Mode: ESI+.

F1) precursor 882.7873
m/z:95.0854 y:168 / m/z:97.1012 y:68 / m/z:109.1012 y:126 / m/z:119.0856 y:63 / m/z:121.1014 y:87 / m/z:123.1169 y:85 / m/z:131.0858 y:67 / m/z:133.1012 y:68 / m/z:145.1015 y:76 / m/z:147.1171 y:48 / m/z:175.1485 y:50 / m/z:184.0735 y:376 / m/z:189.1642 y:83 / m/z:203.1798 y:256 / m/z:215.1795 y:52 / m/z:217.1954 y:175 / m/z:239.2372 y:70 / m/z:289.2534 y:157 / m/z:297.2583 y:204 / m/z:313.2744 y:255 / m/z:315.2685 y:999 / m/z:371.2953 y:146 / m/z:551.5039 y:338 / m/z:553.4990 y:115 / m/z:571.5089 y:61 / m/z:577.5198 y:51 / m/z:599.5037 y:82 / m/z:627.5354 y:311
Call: Fragments with one fitting formula: 145.1015 C11H13+, 133.1012 C10H13+, 131.0858 C10H11+, 123.1169 C9H15+, 121.1014 C9H13+, 119.0856 C9H11+, 109.1012 C8H13+, 97.1012 C7H13+, 95.0854 C7H11+. Observed at 71.0 min.

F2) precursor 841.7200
m/z:509.5997 y:72 / m/z:510.5946 y:126 / m/z:511.6147 y:43 / m/z:537.6097 y:44 / m/z:545.5645 y:44 / m/z:551.5877 y:42 / m/z:557.5730 y:72 / m/z:559.5856 y:297 / m/z:563.6113 y:115 label:C39H79O+ / m/z:571.5712 y:187 / m/z:573.5959 y:296 / m/z:577.6407 y:45 / m/z:585.5819 y:999 label:C37H77O4+ / m/z:587.5925 y:96 / m/z:599.6046 y:337 / m/z:612.6677 y:64 / m/z:613.6389 y:189 / m/z:823.8925 y:40
Call: C52H98NaO6+; most likely C52H98O6 as [M+Na]+. No structure assigned. Class: Glycerolipids. A better scan would help confirm this. Estimated probability 0.88. Observed at 70.9 min.

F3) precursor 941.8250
m/z:91.0542 y:402 label:C7H7+ / m/z:93.0698 y:241 label:C7H9+ / m/z:95.0853 y:856 label:C7H11+ / m/z:97.1011 y:361 label:C7H13+ / m/z:105.0695 y:297 label:C8H9+ / m/z:107.0854 y:376 label:C8H11+ / m/z:109.1012 y:846 label:C8H13+ / m/z:111.1164 y:241 label:C8H15+ / m/z:117.0711 y:250 label:C9H9+ / m/z:119.0853 y:406 label:C9H11+ / m/z:121.1011 y:567 label:C9H13+ / m/z:123.1166 y:372 label:C9H15+ / m/z:131.0856 y:506 label:C10H11+ / m/z:133.1017 y:301 label:C10H13+ / m/z:135.1165 y:497 label:C10H15+ / m/z:145.1021 y:321 label:C11H13+ / m/z:591.5370 y:420 label:C38H71O4+ / m/z:592.5421 y:625 / m/z:593.5436 y:999 label:C40H69N2O+ / m/z:594.5422 y:489 / m/z:627.5133 y:294 label:C39H67N2O4+ / m/z:640.5414 y:236 / m/z:641.5394 y:383 label:C41H71NO4+• / m/z:653.5437 y:376 / m/z:654.5403 y:311 / m/z:659.4996 y:292 label:C39H67N2O6+ / m/z:669.9250 y:248 / m/z:923.9285 y:236
Call: Best ion formula, uncertain: C59H109N2O6+. This ion alone may not settle the call. Estimated probability 0.82. Observed at 70.8 min.

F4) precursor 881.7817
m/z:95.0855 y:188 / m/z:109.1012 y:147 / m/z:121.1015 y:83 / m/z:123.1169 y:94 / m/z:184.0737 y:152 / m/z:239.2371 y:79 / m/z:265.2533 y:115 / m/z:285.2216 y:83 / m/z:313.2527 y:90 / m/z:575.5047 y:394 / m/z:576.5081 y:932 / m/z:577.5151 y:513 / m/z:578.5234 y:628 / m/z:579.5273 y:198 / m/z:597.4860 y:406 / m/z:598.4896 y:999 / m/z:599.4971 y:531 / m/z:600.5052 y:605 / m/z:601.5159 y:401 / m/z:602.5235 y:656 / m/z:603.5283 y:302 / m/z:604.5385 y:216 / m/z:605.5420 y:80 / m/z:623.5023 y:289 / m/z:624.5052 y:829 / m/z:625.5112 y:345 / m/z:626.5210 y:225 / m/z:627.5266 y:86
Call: Fragments with one fitting formula: 123.1169 C9H15+, 121.1015 C9H13+, 109.1012 C8H13+, 95.0855 C7H11+. Observed at 70.7 min.

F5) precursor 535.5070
m/z:93.0702 y:40 label:C7H9+ / m/z:95.0854 y:504 label:C7H11+ / m/z:97.1011 y:999 label:C7H13+ / m/z:99.1162 y:66 label:C7H15+ / m/z:107.0861 y:65 label:C8H11+ / m/z:109.1011 y:316 label:C8H13+ / m/z:111.1168 y:478 label:C8H15+ / m/z:113.1328 y:48 label:C8H17+ / m/z:121.1013 y:260 label:C9H13+ / m/z:123.1170 y:224 label:C9H15+ / m/z:125.1327 y:120 label:C9H17+ / m/z:135.1170 y:213 label:C10H15+ / m/z:137.1325 y:153 label:C10H17+ / m/z:139.1119 y:56 label:C9H15O+ / m/z:141.1640 y:41 label:C10H21+ / m/z:149.1325 y:166 label:C11H17+ / m/z:151.1484 y:44 label:C11H19+ / m/z:163.1489 y:68 label:C12H19+ / m/z:219.2112 y:126 label:C16H27+ / m/z:237.2216 y:172 label:C16H29O+ / m/z:269.2473 y:41 label:C17H33O2+ / m/z:282.3150 y:124 / m/z:295.2640 y:119 label:C19H35O2+ / m/z:481.4987 y:163 label:C32H65O2+ (C3H2O lost) / m/z:535.5076 y:380 label:C35H67O3+ precursor
Call: Best ion formula, uncertain: C35H67O3+. Estimated probability 0.58. Observed at 71.1 min.

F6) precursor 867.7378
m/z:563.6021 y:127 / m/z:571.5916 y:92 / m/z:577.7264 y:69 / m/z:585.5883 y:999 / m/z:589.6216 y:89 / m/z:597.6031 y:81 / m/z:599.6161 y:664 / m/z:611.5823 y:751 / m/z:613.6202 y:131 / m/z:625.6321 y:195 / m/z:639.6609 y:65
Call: Ion formula C54H100NaO6+; adduct and structure open. A better scan would help confirm this. Observed at 70.9 min.

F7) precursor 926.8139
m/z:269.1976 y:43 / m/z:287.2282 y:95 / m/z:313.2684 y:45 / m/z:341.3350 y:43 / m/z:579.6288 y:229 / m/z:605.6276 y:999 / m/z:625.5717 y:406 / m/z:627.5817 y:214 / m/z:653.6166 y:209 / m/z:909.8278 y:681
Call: Best ion formula, uncertain: C59H108NO6+. Observed at 71.2 min.

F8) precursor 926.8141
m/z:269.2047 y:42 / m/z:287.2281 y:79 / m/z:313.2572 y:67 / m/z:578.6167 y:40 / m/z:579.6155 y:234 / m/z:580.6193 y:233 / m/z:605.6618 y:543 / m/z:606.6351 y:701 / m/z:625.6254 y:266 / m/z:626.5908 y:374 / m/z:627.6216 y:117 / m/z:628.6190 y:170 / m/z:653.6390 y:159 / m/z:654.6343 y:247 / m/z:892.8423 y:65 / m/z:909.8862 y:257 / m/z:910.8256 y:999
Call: Best ion formula, uncertain: C59H108NO6+. Observed at 71.2 min.

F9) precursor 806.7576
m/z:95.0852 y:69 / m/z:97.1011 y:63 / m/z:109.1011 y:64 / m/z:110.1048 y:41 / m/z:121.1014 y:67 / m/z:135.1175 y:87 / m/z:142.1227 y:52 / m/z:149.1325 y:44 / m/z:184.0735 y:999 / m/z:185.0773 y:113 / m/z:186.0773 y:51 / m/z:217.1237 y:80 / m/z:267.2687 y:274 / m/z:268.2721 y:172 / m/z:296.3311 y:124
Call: Fragments with one fitting formula: 142.1227 C8H16NO+, 135.1175 C10H15+, 121.1014 C9H13+, 109.1011 C8H13+, 97.1011 C7H13+, 95.0852 C7H11+. Observed at 71.1 min.

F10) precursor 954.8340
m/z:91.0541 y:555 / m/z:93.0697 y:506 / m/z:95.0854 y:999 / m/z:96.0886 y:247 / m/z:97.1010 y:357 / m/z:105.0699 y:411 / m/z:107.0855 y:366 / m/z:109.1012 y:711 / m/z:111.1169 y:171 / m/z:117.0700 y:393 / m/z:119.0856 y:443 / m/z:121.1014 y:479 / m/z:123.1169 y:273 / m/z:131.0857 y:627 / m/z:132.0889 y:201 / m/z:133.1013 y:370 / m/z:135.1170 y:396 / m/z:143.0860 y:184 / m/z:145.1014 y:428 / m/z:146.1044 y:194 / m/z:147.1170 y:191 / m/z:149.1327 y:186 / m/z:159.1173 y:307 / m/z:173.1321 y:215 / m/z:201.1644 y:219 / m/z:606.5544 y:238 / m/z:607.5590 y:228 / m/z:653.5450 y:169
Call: Fragments with one fitting formula: 173.1321 C13H17+, 159.1173 C12H15+, 149.1327 C11H17+, 147.1170 C11H15+, 145.1014 C11H13+, 143.0860 C11H11+, 135.1170 C10H15+, 133.1013 C10H13+, 131.0857 C10H11+, 123.1169 C9H15+, 121.1014 C9H13+, 119.0856 C9H11+, 117.0700 C9H9+, 111.1169 C8H15+, 109.1012 C8H13+, 107.0855 C8H11+, 105.0699 C8H9+, 97.1010 C7H13+, 95.0854 C7H11+, 93.0697 C7H9+, 91.0541 C7H7+. Possible markers: 91.0541 (benzyl or tropylium). Observed at 71.2 min.

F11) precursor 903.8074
m/z:95.0855 y:332 label:C7H11+ / m/z:109.1012 y:230 label:C8H13+ / m/z:121.1014 y:172 label:C9H13+ / m/z:123.1171 y:112 label:C9H15+ / m/z:135.1171 y:125 label:C10H15+ / m/z:184.0736 y:119 label:C9H12O4+• / m/z:265.2530 y:169 label:C18H33O+ / m/z:266.2564 y:143 / m/z:353.2449 y:138 label:C19H33N2O4+ / m/z:551.5038 y:296 label:C35H67O4+ / m/z:573.4853 y:180 label:C32H65N2O6+ / m/z:577.5179 y:168 / m/z:578.5239 y:195 / m/z:579.5305 y:368 / m/z:580.5306 y:127 label:C36H70NO4+ / m/z:599.5032 y:138 / m/z:601.5197 y:244 label:C39H69O4+ / m/z:602.5237 y:480 / m/z:603.5276 y:984 / m/z:604.5322 y:999 label:C38H70NO4+ / m/z:605.5420 y:471 / m/z:606.5450 y:291 label:C38H72NO4+ / m/z:619.4704 y:340 / m/z:621.4893 y:123 / m/z:625.5199 y:310 / m/z:629.5414 y:163 label:C40H71NO4+• / m/z:630.5490 y:191 label:C40H72NO4+ / m/z:647.5018 y:812
Call: Best ion formula, uncertain: C56H107N2O6+. This ion alone may not settle the call. Estimated probability 0.90. Observed at 70.8 min.

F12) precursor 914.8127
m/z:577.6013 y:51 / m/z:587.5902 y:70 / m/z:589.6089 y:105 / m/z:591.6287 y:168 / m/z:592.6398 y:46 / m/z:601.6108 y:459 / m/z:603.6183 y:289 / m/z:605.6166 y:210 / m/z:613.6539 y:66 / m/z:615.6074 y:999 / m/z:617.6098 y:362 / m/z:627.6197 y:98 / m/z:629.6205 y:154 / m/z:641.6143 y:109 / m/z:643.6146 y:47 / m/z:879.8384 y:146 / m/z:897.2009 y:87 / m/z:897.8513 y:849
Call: Best ion formula, uncertain: C58H108NO6+. Observed at 71.1 min.

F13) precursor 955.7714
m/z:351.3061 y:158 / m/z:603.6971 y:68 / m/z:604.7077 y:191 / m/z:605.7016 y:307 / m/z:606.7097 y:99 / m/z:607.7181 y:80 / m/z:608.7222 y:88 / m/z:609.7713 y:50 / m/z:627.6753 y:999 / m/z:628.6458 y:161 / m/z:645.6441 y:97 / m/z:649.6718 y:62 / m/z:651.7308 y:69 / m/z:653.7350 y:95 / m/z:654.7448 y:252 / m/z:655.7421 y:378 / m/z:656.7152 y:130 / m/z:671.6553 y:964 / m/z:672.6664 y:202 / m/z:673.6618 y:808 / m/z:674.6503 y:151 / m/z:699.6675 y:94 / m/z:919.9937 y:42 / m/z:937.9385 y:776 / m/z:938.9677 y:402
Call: Ion formula C61H104NaO6+; adduct and structure open. A better scan would help confirm this. Observed at 71.0 min.

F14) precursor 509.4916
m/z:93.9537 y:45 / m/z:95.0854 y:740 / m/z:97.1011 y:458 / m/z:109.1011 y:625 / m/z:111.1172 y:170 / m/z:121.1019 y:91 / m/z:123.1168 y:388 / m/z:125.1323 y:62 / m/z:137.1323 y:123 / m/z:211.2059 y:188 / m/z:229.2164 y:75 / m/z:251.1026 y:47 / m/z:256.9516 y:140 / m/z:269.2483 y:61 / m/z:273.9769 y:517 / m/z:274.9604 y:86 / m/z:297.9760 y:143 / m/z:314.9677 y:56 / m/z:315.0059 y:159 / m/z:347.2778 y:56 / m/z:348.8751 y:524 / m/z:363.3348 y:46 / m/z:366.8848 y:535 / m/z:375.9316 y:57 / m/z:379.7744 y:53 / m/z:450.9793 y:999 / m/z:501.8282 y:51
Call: Fragments with one fitting formula: 137.1323 C10H17+, 125.1323 C9H17+, 123.1168 C9H15+, 121.1019 C9H13+, 111.1172 C8H15+, 109.1011 C8H13+, 97.1011 C7H13+, 95.0854 C7H11+. Observed at 71.0 min.

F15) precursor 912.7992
m/z:287.2122 y:51 / m/z:313.2553 y:77 / m/z:563.5884 y:89 / m/z:565.5922 y:360 label:C38H77O2+ / m/z:577.6053 y:66 / m/z:589.6288 y:40 label:C41H81O+ / m/z:591.6060 y:706 label:C40H79O2+ / m/z:603.6044 y:74 / m/z:611.5954 y:65 / m/z:613.5767 y:139 label:C38H77O5+ / m/z:625.5935 y:338 label:C43H77O2+ / m/z:627.6262 y:56 / m/z:639.5933 y:342 label:C40H79O5+ / m/z:653.6068 y:65 label:C41H81O5+ / m/z:877.8488 y:57 / m/z:895.8046 y:999
Call: Best ion formula, uncertain: C58H106NO6+. A better scan would help confirm this. Estimated probability 0.79. Observed at 70.8 min.

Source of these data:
Organism or sample type: Homo sapiens
Instrument: LTQ Orbitrap Velos
This injection: treatment: MERS-CoV delta35 mutant infection; time: 24 hours; method: lipidomics, positive mode; material: Calu-3 2B4 cells
Dataset: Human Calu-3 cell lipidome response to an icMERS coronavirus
